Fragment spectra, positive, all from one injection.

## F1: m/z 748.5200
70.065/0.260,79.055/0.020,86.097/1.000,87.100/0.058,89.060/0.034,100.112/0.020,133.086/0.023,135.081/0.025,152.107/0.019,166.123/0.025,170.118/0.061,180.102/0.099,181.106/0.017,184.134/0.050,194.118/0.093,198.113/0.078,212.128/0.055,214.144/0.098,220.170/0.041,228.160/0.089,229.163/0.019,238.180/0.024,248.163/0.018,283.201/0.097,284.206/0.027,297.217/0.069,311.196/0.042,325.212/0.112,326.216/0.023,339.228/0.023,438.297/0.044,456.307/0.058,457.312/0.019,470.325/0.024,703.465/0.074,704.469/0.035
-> C40H70N5O8+; most likely C40H66N4O8 as [M+NH4]+. No structure assigned. Confidence 0.71. Eluted at 5.3 min.
Annotated peaks: 70.065 C4H8N+; 86.097 C5H12N+; 170.118 C9H16NO2+; 180.102 C10H14NO2+; 184.134 C10H18NO2+; 194.118 C11H16NO2+; 198.113 C10H16NO3+; 212.128 C11H18NO3+; 214.144 C11H20NO3+; 220.170 C14H22NO+; 228.160 C12H22NO3+; 283.201 C15H27N2O3+; 297.217 C16H29N2O3+; 311.196 C16H27N2O4+; 325.212 C17H29N2O4+; 703.465 C38H63N4O8+

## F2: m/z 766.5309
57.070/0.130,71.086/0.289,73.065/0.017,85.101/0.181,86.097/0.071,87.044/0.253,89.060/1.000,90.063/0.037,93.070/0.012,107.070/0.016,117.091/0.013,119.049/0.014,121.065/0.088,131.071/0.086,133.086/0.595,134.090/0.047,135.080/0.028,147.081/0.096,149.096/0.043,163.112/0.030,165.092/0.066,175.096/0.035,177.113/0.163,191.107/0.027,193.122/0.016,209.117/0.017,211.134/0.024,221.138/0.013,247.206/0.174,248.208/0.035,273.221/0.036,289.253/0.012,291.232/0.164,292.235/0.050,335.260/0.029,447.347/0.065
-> Tentatively CCCCCCCCCc1ccc(OCCOCCOCCOCCOCCOCCOCCOCCOCCOCCOCCOCCO)cc1 or a related isomer (C39H72O13, [M+NH4]+). Confidence 0.52. Eluted at 5.3 min.
Ranked candidates for C39H72O13 [M+NH4]+: 33% CCCCCCCCCc1ccc(OCCOCCOCCOCCOCCOCCOCCOCCOCCOCCOCCOCCO)cc1; 4% CCCCCCC(C)(C)c1ccc(OCCOCCOCCOCCOCCOCCOCCOCCOCCOCCOCCOCCO)cc1; 63% not listed
Annotated peaks: 57.070 C4H9+; 71.086 C5H11+; 85.101 C6H13+; 87.044 C4H7O2+; 89.060 C4H9O2+; 121.065 C8H9O+; 131.071 C6H11O3+; 133.086 C6H13O3+; 147.081 C10H11O+; 149.096 C10H13O+; 165.092 C10H13O2+; 177.113 C8H17O4+; 247.206 C17H27O+; 291.232 C19H31O2+

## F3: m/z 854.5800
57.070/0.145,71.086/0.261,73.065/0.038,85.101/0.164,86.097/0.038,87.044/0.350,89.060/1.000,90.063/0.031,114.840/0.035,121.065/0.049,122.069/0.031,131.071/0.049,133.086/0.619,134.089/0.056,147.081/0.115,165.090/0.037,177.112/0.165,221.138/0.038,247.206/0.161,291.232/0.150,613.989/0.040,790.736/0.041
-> Tentatively CCCCCCCCCc1ccc(OCCOCCOCCOCCOCCOCCOCCOCCOCCOCCOCCOCCOCCOCCO)cc1 or a related isomer (C43H80O15, [M+NH4]+). Confidence 0.52. Eluted at 5.3 min.
Ranked candidates for C43H80O15 [M+NH4]+: 33% CCCCCCCCCc1ccc(OCCOCCOCCOCCOCCOCCOCCOCCOCCOCCOCCOCCOCCOCCO)cc1; 6% CCC(C)CCC(CC)c1ccc(OCCOCCOCCOCCOCCOCCOCCOCCOCCOCCOCCOCCOCCOCCO)cc1; 4% CCCCCCC(C)(C)c1ccc(OCCOCCOCCOCCOCCOCCOCCOCCOCCOCCOCCOCCOCCOCCO)cc1; 57% not listed
Annotated peaks: 57.070 C4H9+; 71.086 C5H11+; 85.101 C6H13+; 87.044 C4H7O2+; 89.060 C4H9O2+; 121.065 C8H9O+; 131.071 C6H11O3+; 133.086 C6H13O3+; 147.081 C10H11O+; 177.112 C8H17O4+; 247.206 C17H27O+; 291.232 C19H31O2+

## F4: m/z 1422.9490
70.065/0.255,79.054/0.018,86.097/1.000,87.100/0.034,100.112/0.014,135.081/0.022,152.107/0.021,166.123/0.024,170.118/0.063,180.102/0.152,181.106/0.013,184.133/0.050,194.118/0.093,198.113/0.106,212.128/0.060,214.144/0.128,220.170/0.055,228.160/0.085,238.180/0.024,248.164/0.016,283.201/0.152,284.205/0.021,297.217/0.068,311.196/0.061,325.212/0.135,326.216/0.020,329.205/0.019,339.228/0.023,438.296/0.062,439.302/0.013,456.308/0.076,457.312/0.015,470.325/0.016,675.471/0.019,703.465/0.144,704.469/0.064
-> Tentatively C#CCCCC1OC(=O)C(C(C)CC)N(C)C(=O)C2CCCN2C(=O)C(C(C)C)OC(=O)C(C(C)CC)N(C)C(=O)C(C(C)C)NC(=O)C1C or a related isomer (C38H62N4O8, [2M+NH4]+). Class: Peptidomimetics. Another ion of the same compound would help confirm this. Confidence 0.50. Eluted at 5.3 min.
Annotated peaks: 70.065 C4H8N+; 86.097 C5H12N+; 170.118 C9H16NO2+; 180.102 C10H14NO2+; 184.133 C10H18NO2+; 194.118 C11H16NO2+; 198.113 C10H16NO3+; 212.128 C11H18NO3+; 214.144 C11H20NO3+; 220.170 C14H22NO+; 228.160 C12H22NO3+

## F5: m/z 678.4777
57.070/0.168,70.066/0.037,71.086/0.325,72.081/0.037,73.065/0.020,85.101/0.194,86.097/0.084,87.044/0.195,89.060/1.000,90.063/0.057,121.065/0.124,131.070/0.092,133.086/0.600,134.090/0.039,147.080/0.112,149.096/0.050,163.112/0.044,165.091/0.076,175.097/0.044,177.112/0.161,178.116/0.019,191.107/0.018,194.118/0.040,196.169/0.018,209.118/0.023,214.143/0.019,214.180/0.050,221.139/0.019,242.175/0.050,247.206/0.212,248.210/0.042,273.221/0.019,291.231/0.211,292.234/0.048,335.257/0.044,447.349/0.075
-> Tentatively CCCCCCCCCc1ccc(OCCOCCOCCOCCOCCOCCOCCOCCOCCOCCO)cc1 or a related isomer (C35H64O11, [M+NH4]+). Confidence 0.52. Eluted at 5.3 min.
Ranked candidates for C35H64O11 [M+NH4]+: 17% CCCCCCCCCc1ccc(OCCOCCOCCOCCOCCOCCOCCOCCOCCOCCO)cc1; 14% CCCCCCC(C)(C)c1ccc(OCCOCCOCCOCCOCCOCCOCCOCCOCCOCCO)cc1; 6% CC(C)CC(C)CC(C)c1ccc(OCCOCCOCCOCCOCCOCCOCCOCCOCCOCCO)cc1; 63% not listed
Annotated peaks: 57.070 C4H9+; 71.086 C5H11+; 85.101 C6H13+; 87.044 C4H7O2+; 89.060 C4H9O2+; 121.065 C8H9O+; 131.070 C6H11O3+; 133.086 C6H13O3+; 147.080 C10H11O+; 149.096 C10H13O+; 163.112 C11H15O+; 165.091 C10H13O2+; 175.097 C8H15O4+; 177.112 C8H17O4+; 194.118 C11H16NO2+; 214.180 C12H24NO2+; 242.175 C13H24NO3+; 247.206 C17H27O+; 291.231 C19H31O2+; 335.257 C21H35O3+

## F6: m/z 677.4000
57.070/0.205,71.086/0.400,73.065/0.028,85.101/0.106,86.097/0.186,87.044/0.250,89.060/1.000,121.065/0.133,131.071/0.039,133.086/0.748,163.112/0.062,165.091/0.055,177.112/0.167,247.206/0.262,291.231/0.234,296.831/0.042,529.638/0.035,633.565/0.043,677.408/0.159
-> Small ions: 89.060 C4H9O2+, 87.044 C4H7O2+, 86.097 C5H12N+, 85.101 C6H13+, 71.086 C5H11+, 57.070 C4H9+. Eluted at 5.3 min.

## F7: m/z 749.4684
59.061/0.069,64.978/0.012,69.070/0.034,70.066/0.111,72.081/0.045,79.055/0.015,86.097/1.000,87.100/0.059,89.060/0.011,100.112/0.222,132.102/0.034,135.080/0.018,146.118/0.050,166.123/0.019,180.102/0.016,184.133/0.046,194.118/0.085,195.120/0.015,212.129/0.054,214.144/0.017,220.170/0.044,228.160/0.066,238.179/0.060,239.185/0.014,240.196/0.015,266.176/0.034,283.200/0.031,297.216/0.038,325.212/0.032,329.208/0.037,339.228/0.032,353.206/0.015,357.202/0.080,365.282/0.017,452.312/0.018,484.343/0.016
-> Small ions: 100.112 C6H14N+, 86.097 C5H12N+, 70.066 C4H8N+, 59.061 C2H7N2+. Eluted at 5.3 min.

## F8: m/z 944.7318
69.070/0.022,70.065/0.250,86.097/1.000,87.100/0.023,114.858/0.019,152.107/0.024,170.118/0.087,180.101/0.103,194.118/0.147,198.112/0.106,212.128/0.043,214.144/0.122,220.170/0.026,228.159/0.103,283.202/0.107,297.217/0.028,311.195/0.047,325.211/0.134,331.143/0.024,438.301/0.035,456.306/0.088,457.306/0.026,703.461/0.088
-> Small ions: 86.097 C5H12N+, 70.065 C4H8N+. Eluted at 5.4 min.

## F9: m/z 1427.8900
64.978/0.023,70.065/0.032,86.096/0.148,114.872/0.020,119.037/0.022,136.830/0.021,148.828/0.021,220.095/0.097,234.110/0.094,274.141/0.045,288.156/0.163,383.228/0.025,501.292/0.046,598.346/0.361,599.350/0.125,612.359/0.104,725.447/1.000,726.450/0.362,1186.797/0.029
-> Ion formula C76H124N8NaO16+; adduct and structure open. Another ion of the same compound would help confirm this. Some main peaks are unassigned, so the spectrum may be mixed. Eluted at 5.3 min.

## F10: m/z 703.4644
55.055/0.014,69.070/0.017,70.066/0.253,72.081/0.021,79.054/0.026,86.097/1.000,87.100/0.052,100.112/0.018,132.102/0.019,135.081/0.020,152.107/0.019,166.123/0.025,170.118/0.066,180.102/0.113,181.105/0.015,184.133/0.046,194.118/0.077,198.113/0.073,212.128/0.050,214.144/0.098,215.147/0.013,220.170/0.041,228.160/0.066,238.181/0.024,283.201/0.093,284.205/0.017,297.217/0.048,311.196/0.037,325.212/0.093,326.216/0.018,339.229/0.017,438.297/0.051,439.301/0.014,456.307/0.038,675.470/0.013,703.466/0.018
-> Tentatively C#CCCCC1OC(=O)C(C(C)CC)N(C)C(=O)C2CCCN2C(=O)C(C(C)C)OC(=O)C(C(C)CC)N(C)C(=O)C(C(C)C)NC(=O)C1C or a related isomer (C38H62N4O8, [M+H]+). Class: Peptidomimetics. Confidence 0.51. Eluted at 5.3 min.
Annotated peaks: 70.066 C4H8N+; 86.097 C5H12N+; 170.118 C9H16NO2+; 180.102 C10H14NO2+; 184.133 C10H18NO2+; 194.118 C11H16NO2+; 198.113 C10H16NO3+; 212.128 C11H18NO3+; 214.144 C11H20NO3+; 220.170 C14H22NO+; 228.160 C12H22NO3+; 283.201 C15H27N2O3+; 297.217 C16H29N2O3+; 325.212 C17H29N2O4+; 703.466 C38H63N4O8+ (precursor)

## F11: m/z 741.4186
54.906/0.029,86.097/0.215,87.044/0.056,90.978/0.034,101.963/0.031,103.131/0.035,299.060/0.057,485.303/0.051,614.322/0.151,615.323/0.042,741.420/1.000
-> C38H62KN4O8+; most likely C38H62N4O8 as [M+K]+. No structure assigned. Class: Peptidomimetics. Another ion of the same compound would help confirm this. Confidence 0.86. Eluted at 5.3 min.
Annotated peaks: 86.097 C5H12N+; 87.044 C4H7O2+; 741.420 C38H62KN4O8+ (precursor)

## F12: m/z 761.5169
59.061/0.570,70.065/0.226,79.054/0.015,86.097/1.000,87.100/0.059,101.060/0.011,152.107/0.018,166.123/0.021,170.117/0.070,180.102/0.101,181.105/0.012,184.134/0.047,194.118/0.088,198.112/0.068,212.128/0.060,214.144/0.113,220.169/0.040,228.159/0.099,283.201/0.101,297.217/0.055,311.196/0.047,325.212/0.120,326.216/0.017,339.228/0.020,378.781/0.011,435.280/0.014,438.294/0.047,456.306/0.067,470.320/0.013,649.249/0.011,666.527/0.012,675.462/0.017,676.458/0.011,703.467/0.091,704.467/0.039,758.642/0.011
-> Best ion formula, uncertain: C40H69N6O8+. Another ion of the same compound would help confirm this. Confidence 0.81. Eluted at 5.3 min.
Annotated peaks: 59.061 C2H7N2+; 70.065 C4H8N+; 86.097 C5H12N+; 180.102 C10H14NO2+; 184.134 C10H18NO2+; 194.118 C11H16NO2+; 198.112 C10H16NO3+; 212.128 C11H18NO3+; 214.144 C11H20NO3+; 228.159 C12H22NO3+; 283.201 C15H27N2O3+; 703.467 C38H63N4O8+

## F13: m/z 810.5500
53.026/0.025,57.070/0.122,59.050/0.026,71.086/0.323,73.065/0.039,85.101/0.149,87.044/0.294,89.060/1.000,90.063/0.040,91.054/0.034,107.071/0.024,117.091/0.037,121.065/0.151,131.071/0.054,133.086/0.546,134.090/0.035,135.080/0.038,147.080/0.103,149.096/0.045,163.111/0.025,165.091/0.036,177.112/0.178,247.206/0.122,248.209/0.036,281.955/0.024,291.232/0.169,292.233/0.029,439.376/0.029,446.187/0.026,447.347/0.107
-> Tentatively CCCCCCCCCc1ccc(OCCOCCOCCOCCOCCOCCOCCOCCOCCOCCOCCOCCOCCO)cc1 or a related isomer (C41H76O14, [M+NH4]+). Confidence 0.52. Eluted at 5.3 min.
Ranked candidates for C41H76O14 [M+NH4]+: 23% CCCCCCCCCc1ccc(OCCOCCOCCOCCOCCOCCOCCOCCOCCOCCOCCOCCOCCO)cc1; 5% CCCCCCC(C)(C)c1ccc(OCCOCCOCCOCCOCCOCCOCCOCCOCCOCCOCCOCCOCCO)cc1; 5% CCC(C)CCC(CC)c1ccc(OCCOCCOCCOCCOCCOCCOCCOCCOCCOCCOCCOCCOCCO)cc1; 3% CCCCCC(C)(CC)c1ccc(OCCOCCOCCOCCOCCOCCOCCOCCOCCOCCOCCOCCOCCO)cc1; 64% not listed
Annotated peaks: 57.070 C4H9+; 71.086 C5H11+; 85.101 C6H13+; 87.044 C4H7O2+; 89.060 C4H9O2+; 121.065 C8H9O+; 131.071 C6H11O3+; 133.086 C6H13O3+; 147.080 C10H11O+; 149.096 C10H13O+; 177.112 C8H17O4+; 247.206 C17H27O+; 291.232 C19H31O2+

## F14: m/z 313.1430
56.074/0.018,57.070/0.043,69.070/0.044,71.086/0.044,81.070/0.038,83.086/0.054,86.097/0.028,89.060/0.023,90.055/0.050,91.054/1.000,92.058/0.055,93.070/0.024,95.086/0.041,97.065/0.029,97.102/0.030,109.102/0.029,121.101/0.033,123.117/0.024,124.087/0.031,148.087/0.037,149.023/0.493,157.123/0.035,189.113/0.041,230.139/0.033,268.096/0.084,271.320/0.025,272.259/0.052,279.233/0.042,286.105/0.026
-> [M+H]+ of C19H20O4; probably Benzyl butyl phthalate, CCCCOC(=O)c1ccccc1C(=O)OCc1ccccc1 or a near isomer. Class: Benzene and substituted derivatives. Confidence 0.89. Eluted at 5.3 min.
Ranked candidates for C19H20O4 [M+H]+: 89% Benzyl butyl phthalate, CCCCOC(=O)c1ccccc1C(=O)OCc1ccccc1; 11% not listed
Annotated peaks: 57.070 C4H9+; 69.070 C5H9+; 71.086 C5H11+; 83.086 C6H11+; 91.054 C7H7+; 95.086 C7H11+; 149.023 C8H5O3+

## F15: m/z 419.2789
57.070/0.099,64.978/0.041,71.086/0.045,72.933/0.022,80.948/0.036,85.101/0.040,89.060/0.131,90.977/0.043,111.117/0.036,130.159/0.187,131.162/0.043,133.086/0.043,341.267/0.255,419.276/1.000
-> Ion formula C23H40NaO5+; adduct and structure open. Another ion of the same compound would help confirm this. Eluted at 5.4 min.

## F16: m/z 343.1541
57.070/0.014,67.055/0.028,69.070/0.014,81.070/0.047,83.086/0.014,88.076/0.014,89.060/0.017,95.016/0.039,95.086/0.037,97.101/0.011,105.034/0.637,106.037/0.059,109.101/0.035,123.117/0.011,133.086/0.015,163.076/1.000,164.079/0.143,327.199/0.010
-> [M+H]+ of C20H22O5; best candidate, uncertain: Di(propylene glycol) dibenzoate, CC(COCC(C)OC(=O)c1ccccc1)OC(=O)c1ccccc1. Class: Benzene and substituted derivatives. Confidence 0.60. Eluted at 5.3 min.
Ranked candidates for C20H22O5 [M+H]+: 60% Di(propylene glycol) dibenzoate, CC(COCC(C)OC(=O)c1ccccc1)OC(=O)c1ccccc1; 11% 2-(2-benzoyloxypropoxy)propyl benzoate, CC(COC(=O)c1ccccc1)OCC(C)OC(=O)c1ccccc1; 10% 3-(3-benzoyloxypropoxy)propyl benzoate, O=C(OCCCOCCCOC(=O)c1ccccc1)c1ccccc1; 9% 2-(1-benzoyloxypropan-2-yloxy)propyl benzoate, CC(COC(=O)c1ccccc1)OC(C)COC(=O)c1ccccc1; 10% not listed
Annotated peaks: 81.070 C6H9+; 105.034 C7H5O+; 163.076 C10H11O2+

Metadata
Acquired on: Q Exactive
Preparation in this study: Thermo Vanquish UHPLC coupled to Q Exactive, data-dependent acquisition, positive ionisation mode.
Method: Q Exactive, Vanquish, DDA, positive mode
Data set: cyclic peptide 94NPD2 - positive mode
Tags: gnps
